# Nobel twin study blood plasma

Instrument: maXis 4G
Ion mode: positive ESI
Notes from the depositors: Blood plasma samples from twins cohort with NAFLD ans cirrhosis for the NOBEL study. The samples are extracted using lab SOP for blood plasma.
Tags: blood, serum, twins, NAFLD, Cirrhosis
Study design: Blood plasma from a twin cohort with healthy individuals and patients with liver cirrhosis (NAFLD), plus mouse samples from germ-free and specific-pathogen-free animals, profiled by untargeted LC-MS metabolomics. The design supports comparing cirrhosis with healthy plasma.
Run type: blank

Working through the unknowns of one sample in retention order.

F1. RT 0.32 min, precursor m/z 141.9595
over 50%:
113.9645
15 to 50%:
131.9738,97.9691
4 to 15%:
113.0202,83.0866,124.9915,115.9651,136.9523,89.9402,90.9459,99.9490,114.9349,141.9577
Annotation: Reads as inorganic or metal-containing ion.

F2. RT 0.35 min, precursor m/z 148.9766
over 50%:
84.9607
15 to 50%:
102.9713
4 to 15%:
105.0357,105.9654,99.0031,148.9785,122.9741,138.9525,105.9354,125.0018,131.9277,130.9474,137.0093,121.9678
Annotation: Reads as inorganic or metal-containing ion.

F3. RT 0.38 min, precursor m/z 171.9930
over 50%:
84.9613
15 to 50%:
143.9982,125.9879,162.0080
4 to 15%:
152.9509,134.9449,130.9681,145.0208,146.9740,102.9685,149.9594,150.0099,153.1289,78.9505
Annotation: Reads as inorganic or metal-containing ion.

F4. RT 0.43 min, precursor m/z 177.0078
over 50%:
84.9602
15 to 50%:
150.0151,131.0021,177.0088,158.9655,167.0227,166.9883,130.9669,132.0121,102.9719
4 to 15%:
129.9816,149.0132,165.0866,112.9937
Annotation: Reads as iron adduct ion (FeC4H11NO3+). This scan alone may not settle the call.

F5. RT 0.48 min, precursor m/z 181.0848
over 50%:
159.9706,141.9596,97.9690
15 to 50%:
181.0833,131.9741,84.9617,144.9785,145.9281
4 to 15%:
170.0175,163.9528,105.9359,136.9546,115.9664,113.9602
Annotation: Reads as inorganic or metal-containing ion. This scan alone may not settle the call.

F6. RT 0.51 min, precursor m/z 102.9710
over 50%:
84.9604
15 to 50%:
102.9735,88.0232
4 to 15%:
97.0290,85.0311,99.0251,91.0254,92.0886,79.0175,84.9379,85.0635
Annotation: Losses from the precursor: H2O to 84.9604.

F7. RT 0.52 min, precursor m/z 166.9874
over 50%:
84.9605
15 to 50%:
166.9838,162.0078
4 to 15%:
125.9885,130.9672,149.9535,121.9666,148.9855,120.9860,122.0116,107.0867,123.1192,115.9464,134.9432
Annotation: Reads as inorganic or metal-containing ion.

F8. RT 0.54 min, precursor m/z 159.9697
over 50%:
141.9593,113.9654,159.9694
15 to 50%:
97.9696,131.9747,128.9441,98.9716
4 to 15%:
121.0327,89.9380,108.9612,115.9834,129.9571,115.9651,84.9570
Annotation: Reads as inorganic or metal-containing ion.
